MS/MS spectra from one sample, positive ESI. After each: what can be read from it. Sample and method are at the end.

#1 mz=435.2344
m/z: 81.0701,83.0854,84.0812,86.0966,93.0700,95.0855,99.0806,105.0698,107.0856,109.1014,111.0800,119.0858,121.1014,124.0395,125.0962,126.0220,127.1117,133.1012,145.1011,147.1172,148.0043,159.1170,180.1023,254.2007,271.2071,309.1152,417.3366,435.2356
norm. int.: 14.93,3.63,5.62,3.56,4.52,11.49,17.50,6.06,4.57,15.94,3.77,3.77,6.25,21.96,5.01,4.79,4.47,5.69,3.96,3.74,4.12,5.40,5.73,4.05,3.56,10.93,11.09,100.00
Fragments with one fitting formula: 159.1170 C12H15+, 147.1172 C11H15+, 145.1011 C11H13+, 133.1012 C10H13+, 127.1117 C8H15O+, 125.0962 C8H13O+, 124.0395 C6H6NO2+, 121.1014 C9H13+, 119.0858 C9H11+, 109.1014 C8H13+, 107.0856 C8H11+, 105.0698 C8H9+, 99.0806 C6H11O+, 95.0855 C7H11+, 93.0700 C7H9+, 86.0966 C5H12N+, 84.0812 C5H10N+, 83.0854 C6H11+, 81.0701 C6H9+. Retention time: 3.9 min.

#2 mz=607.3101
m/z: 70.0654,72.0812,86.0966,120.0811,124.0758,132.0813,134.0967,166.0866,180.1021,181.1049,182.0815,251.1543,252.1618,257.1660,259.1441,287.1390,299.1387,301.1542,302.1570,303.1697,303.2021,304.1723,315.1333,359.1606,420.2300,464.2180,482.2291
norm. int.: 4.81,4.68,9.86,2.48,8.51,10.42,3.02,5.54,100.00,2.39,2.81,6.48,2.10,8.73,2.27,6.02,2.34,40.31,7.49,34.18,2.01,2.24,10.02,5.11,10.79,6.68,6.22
Ion formula probably C33H43N4O7+. (p = 0.72). Retention time: 3.9 min.
Peak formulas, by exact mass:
70.0654 C4H8N+
72.0812 C4H10N+
86.0966 C5H12N+
124.0758 C7H10NO+
132.0813 C9H10N+
166.0866 C9H12NO2+
180.1021 C10H14NO2+
251.1543 C17H19N2+
257.1660 C16H21N2O+
287.1390 C16H19N2O3+
301.1542 C17H21N2O3+
303.1697 C17H23N2O3+
315.1333 C17H19N2O4+
359.1606 C19H23N2O5+
464.2180 C26H30N3O5+ loss of C7H13NO2
482.2291 C26H32N3O6+ loss of C7H11NO

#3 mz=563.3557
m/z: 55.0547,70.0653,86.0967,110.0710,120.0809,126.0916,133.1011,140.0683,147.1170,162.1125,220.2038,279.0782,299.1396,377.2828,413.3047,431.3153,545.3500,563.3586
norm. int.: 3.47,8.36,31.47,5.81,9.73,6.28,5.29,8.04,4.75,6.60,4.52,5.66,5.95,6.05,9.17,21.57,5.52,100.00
Precursor loses C5H8O4 to 431.3153. Fragments with one fitting formula: 162.1125 C7H16NO3+, 147.1170 C11H15+, 133.1011 C10H13+, 126.0916 C7H12NO+, 120.0809 C8H10N+, 110.0710 C5H8N3+, 86.0967 C5H12N+, 70.0653 C4H8N+, 55.0547 C4H7+. Retention time: 4.0 min.

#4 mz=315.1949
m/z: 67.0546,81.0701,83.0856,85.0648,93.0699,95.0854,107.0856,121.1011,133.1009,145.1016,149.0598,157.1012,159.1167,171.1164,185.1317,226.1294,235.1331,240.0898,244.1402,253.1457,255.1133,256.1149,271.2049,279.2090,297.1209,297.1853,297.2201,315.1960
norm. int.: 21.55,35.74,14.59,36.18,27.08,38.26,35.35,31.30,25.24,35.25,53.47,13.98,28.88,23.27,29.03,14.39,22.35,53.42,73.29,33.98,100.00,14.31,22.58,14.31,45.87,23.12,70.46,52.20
The ion is C20H27O3+. (p = 0.91). Retention time: 3.9 min.
Peak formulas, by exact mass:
67.0546 C5H7+
81.0701 C6H9+
83.0856 C6H11+
85.0648 C5H9O+
93.0699 C7H9+
95.0854 C7H11+
107.0856 C8H11+
121.1011 C9H13+ loss of C11H14O3
133.1009 C10H13+ loss of C10H14O3
145.1016 C11H13+ loss of C9H14O3
149.0598 C9H9O2+ loss of C11H18O
157.1012 C12H13+ loss of C8H14O3
159.1167 C12H15+ loss of C8H12O3
171.1164 C13H15+ loss of C7H12O3
185.1317 C14H17+ loss of C6H10O3
235.1331 C14H19O3+ loss of C6H8
271.2049 C19H27O+ loss of CO2
297.1853 C20H25O2+ loss of H2O
315.1960 C20H27O3+ (precursor)
Chance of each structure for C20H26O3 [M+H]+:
Momilactone A, C=CC1(C)CCC2C(=CC3OC(=O)C4(C)C(=O)CCC2(C)C34)C1, p=22%
not listed, p=78%

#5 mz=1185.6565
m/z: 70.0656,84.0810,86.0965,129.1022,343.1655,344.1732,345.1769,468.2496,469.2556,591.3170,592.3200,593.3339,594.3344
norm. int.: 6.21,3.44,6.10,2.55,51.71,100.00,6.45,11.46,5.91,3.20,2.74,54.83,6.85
Ion formula probably C66H89N8O12+. Likely class: Tetrapyrroles and derivatives. Another ion of the same compound would help confirm this. (p = 0.76). Retention time: 3.8 min.
Peak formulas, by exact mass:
70.0656 C4H8N+
86.0965 C5H12N+

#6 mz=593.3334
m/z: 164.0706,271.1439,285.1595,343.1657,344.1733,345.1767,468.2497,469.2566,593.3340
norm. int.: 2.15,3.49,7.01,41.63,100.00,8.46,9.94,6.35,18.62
Ion C33H45N4O6+, likely [M+H]+ of C33H44N4O6; structure open. Likely class: Tetrapyrroles and derivatives. (p = 0.74). Retention time: 3.8 min.
Peak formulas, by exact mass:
285.1595 C17H21N2O2+
343.1657 C19H23N2O4+
344.1733 C19H24N2O4+•
468.2497 C26H34N3O5+ loss of C7H11NO
593.3340 C33H45N4O6+ (precursor)
Chance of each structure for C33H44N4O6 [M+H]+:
CCC1=C(C)C(Cc2[nH]c(C=C3N=C(CC4NC(=O)C(C)C4CC)C(C)=C3CCC(=O)O)c(CCC(=O)O)c2C)NC1=O (in silico), p=16%
not listed, p=84%

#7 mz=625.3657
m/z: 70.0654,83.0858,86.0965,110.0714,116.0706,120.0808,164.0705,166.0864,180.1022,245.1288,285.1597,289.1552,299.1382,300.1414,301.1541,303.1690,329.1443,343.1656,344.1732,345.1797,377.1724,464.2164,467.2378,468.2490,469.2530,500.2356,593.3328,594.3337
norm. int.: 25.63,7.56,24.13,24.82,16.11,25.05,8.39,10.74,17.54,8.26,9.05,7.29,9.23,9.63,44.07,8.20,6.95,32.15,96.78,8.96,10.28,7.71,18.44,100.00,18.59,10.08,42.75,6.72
Fragments with one fitting formula: 120.0808 C8H10N+, 116.0706 C5H10NO2+, 110.0714 C5H8N3+, 86.0965 C5H12N+, 83.0858 C6H11+, 70.0654 C4H8N+. Retention time: 3.9 min.

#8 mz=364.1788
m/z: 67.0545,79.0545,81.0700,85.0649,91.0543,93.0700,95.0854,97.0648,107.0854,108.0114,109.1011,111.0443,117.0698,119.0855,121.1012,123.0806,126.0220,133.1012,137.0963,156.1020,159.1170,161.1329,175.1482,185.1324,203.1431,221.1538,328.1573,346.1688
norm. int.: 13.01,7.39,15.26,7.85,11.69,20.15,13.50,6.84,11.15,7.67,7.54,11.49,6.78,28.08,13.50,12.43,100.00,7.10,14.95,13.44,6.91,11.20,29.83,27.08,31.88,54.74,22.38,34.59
Tentatively the lipid FA 14:2;O2 amide of taurine (C16H29NO6S, [M+H]+). (p = 0.67). Retention time: 3.9 min.
Peak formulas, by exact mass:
67.0545 C5H7+
79.0545 C6H7+
81.0700 C6H9+
85.0649 C5H9O+
91.0543 C7H7+
93.0700 C7H9+
95.0854 C7H11+
97.0648 C6H9O+
107.0854 C8H11+
108.0114 C2H6NO2S+
109.1011 C8H13+
111.0443 C6H7O2+
117.0698 C9H9+
119.0855 C9H11+
121.1012 C9H13+
123.0806 C8H11O+
126.0220 C2H8NO3S+
133.1012 C10H13+
137.0963 C9H13O+
156.1020 C8H14NO2+
159.1170 C12H15+
161.1329 C12H17+
175.1482 C13H19+ loss of C3H11NO6S
185.1324 C14H17+ loss of C2H13NO6S
203.1431 C14H19O+ loss of C2H11NO5S
221.1538 C14H21O2+ loss of C2H9NO4S
328.1573 C16H26NO4S+ loss of 2 H2O
346.1688 C16H28NO5S+ loss of H2O

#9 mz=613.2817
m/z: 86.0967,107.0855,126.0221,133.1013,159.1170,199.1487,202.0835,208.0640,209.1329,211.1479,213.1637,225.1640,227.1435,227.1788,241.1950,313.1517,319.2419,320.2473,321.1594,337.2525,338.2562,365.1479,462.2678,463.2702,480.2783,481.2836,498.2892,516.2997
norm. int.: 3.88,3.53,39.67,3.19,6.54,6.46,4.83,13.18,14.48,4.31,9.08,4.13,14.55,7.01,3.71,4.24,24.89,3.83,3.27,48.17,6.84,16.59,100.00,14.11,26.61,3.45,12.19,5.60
The ion is C26H49N2O10S2+. Retention time: 3.9 min.

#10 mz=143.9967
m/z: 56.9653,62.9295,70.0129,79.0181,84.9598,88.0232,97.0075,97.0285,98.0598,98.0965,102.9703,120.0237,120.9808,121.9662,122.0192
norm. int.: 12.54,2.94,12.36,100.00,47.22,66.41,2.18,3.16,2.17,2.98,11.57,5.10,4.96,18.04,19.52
Likely inorganic or metal-containing ion. A better scan would help confirm this. (p = 0.78). Retention time: 4.0 min.

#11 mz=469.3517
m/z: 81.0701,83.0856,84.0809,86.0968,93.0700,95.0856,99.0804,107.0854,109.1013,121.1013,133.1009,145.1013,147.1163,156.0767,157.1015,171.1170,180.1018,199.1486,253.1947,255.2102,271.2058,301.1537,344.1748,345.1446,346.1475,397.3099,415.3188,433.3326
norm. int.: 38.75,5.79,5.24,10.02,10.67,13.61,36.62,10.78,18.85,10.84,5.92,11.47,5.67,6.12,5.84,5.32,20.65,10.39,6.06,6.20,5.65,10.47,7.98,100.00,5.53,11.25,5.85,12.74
Fragments with one fitting formula: 171.1170 C13H15+, 157.1015 C12H13+, 156.0767 C6H10N3O2+, 147.1163 C11H15+, 145.1013 C11H13+, 133.1009 C10H13+, 121.1013 C9H13+, 109.1013 C8H13+, 107.0854 C8H11+, 99.0804 C6H11O+, 95.0856 C7H11+, 93.0700 C7H9+, 86.0968 C5H12N+, 84.0809 C5H10N+, 83.0856 C6H11+, 81.0701 C6H9+. Retention time: 3.9 min.

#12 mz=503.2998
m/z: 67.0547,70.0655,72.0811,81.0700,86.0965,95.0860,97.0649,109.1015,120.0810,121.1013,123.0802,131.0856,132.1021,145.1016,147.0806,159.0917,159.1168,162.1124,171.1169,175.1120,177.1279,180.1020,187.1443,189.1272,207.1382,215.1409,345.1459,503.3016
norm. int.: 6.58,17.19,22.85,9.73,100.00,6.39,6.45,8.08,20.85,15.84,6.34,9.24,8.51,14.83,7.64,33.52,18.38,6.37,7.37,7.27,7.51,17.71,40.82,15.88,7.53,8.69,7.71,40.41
Fragments with one fitting formula: 171.1169 C13H15+, 159.1168 C12H15+, 159.0917 C10H11N2+, 145.1016 C11H13+, 132.1021 C6H14NO2+, 131.0856 C10H11+, 121.1013 C9H13+, 120.0810 C8H10N+, 109.1015 C8H13+, 97.0649 C6H9O+, 95.0860 C7H11+, 86.0965 C5H12N+, 81.0700 C6H9+, 72.0811 C4H10N+, 70.0655 C4H8N+, 67.0547 C5H7+. Retention time: 4.0 min.

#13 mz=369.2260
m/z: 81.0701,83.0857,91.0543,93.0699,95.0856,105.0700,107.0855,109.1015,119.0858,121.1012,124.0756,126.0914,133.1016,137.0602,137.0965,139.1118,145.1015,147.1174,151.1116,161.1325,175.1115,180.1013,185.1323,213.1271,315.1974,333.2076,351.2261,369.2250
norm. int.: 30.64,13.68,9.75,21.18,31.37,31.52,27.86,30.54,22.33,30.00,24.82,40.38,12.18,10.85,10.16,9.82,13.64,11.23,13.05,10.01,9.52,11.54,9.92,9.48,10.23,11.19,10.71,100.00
Fragments with one fitting formula: 161.1325 C12H17+, 147.1174 C11H15+, 145.1015 C11H13+, 139.1118 C9H15O+, 137.0965 C9H13O+, 137.0602 C8H9O2+, 133.1016 C10H13+, 126.0914 C7H12NO+, 124.0756 C7H10NO+, 121.1012 C9H13+, 119.0858 C9H11+, 109.1015 C8H13+, 107.0855 C8H11+, 105.0700 C8H9+, 95.0856 C7H11+, 93.0699 C7H9+, 91.0543 C7H7+, 83.0857 C6H11+, 81.0701 C6H9+. Retention time: 4.0 min.

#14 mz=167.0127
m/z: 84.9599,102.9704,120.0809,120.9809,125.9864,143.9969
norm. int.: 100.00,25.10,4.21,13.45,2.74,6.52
Likely inorganic or metal-containing ion. (p = 0.80). Retention time: 3.8 min.

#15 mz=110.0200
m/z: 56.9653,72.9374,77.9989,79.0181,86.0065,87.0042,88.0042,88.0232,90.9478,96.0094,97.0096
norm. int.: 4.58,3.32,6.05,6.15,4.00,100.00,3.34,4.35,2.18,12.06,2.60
Reads as magnesium adduct ion (MgC2H4N3O+). A better scan would help confirm this. (p = 0.90). Retention time: 3.9 min.

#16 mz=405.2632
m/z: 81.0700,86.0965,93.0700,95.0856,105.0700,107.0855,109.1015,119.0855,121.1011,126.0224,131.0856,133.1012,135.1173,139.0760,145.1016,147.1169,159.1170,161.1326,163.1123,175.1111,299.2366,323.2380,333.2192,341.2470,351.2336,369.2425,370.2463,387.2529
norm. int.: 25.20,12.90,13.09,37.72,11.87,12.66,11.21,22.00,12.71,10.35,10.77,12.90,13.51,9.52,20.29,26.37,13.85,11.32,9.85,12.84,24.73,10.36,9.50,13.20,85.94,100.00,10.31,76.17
Precursor loses H2O to 387.2529, 2 H2O to 369.2425, CH2O2 + H2O to 341.2470. Fragments with one fitting formula: 163.1123 C11H15O+, 161.1326 C12H17+, 159.1170 C12H15+, 147.1169 C11H15+, 145.1016 C11H13+, 139.0760 C8H11O2+, 135.1173 C10H15+, 133.1012 C10H13+, 131.0856 C10H11+, 121.1011 C9H13+, 119.0855 C9H11+, 109.1015 C8H13+, 107.0855 C8H11+, 105.0700 C8H9+, 95.0856 C7H11+, 93.0700 C7H9+, 86.0965 C5H12N+, 81.0700 C6H9+. Retention time: 3.9 min.

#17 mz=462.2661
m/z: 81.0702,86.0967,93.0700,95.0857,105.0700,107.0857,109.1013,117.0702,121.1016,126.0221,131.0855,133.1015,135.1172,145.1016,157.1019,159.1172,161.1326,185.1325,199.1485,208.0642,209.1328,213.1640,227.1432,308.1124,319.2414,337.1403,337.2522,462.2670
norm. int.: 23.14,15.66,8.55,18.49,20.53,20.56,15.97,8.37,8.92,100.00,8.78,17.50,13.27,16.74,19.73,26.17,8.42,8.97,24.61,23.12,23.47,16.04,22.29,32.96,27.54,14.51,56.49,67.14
Ion formula probably C26H40NO4S+. May be an in-source fragment. (p = 0.64). Retention time: 3.9 min.
Peak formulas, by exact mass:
81.0702 C6H9+
86.0967 C5H12N+
93.0700 C7H9+
95.0857 C7H11+
105.0700 C8H9+
107.0857 C8H11+
109.1013 C8H13+
117.0702 C9H9+
121.1016 C9H13+
126.0221 C2H8NO3S+
131.0855 C10H11+
133.1015 C10H13+
135.1172 C10H15+
145.1016 C11H13+
157.1019 C12H13+
159.1172 C12H15+
161.1326 C12H17+
185.1325 C14H17+
199.1485 C15H19+
208.0642 C7H14NO4S+
209.1328 C16H17+
213.1640 C16H21+
227.1432 C16H19O+
319.2414 C24H31+ loss of C2H9NO4S
337.2522 C24H33O+ loss of C2H7NO3S
462.2670 C26H40NO4S+ (precursor)

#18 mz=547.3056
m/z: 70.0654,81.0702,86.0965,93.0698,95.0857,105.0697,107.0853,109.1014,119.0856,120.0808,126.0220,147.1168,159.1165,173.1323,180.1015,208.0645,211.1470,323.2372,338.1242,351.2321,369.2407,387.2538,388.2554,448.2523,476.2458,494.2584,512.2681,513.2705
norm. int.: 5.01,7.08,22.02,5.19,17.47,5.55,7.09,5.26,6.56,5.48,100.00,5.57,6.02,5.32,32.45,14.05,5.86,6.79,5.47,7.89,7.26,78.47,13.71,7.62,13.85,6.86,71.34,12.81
Ion C26H47N2O8S+, likely [M+NH4]+ of C26H43NO8S; structure open. (p = 0.80). Retention time: 3.9 min.
Peak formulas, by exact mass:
70.0654 C4H8N+
81.0702 C6H9+
86.0965 C5H12N+
93.0698 C7H9+
95.0857 C7H11+
105.0697 C8H9+
107.0853 C8H11+
109.1014 C8H13+
119.0856 C9H11+
120.0808 C8H10N+
126.0220 C2H8NO3S+
147.1168 C11H15+
159.1165 C12H15+
173.1323 C13H17+
180.1015 C10H14NO2+
208.0645 C7H14NO4S+
369.2407 C16H37N2O5S+ loss of C10H10O3
387.2538 C24H35O4+ loss of C2H12N2O4S
448.2523 C25H38NO4S+ loss of CH9NO4
476.2458 C26H38NO5S+ loss of H9NO3
494.2584 C26H40NO6S+ loss of 2 H2O + NH3
512.2681 C26H42NO7S+ loss of H2O + NH3

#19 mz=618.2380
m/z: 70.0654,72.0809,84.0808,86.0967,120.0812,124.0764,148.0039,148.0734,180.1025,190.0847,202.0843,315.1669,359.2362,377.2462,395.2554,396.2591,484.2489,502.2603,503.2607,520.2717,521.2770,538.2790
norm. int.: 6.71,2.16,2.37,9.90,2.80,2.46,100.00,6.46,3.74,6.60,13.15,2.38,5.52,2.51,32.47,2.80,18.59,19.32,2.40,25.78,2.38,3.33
[M+Na]+ of C26H45NO10S2; a weak lead is 3-Sulfocholyltaurine, CC(CCC(=O)NCCS(=O)(=O)O)C1CCC2C3C(O)CC4CC(OS(=O)(=O)O)CCC4(C)C3CC(O)C12C or something close to it. Likely class: Steroids and steroid derivatives. (p = 0.51). Retention time: 4.0 min.
Peak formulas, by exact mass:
70.0654 C4H8N+
86.0967 C5H12N+
148.0734 C7H11NNaO+
202.0843 C10H13NNaO2+
520.2717 C26H43NNaO6S+ loss of H2O4S
Chance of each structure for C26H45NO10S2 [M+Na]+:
3-Sulfocholyltaurine, CC(CCC(=O)NCCS(=O)(=O)O)C1CCC2C3C(O)CC4CC(OS(=O)(=O)O)CCC4(C)C3CC(O)C12C, p=14%
CC(CCC(=O)NCCS(=O)(=O)O)C1CCC2C3C(OS(=O)(=O)O)CC4CC(O)CCC4(C)C3CC(O)C12C, p=9%
CC(CCC(=O)NCCS(=O)(=O)O)C1CCC2C3C(OS(=O)(=O)O)C(O)C4CC(O)CCC4(C)C3CCC12C, p=7%
not listed, p=70%
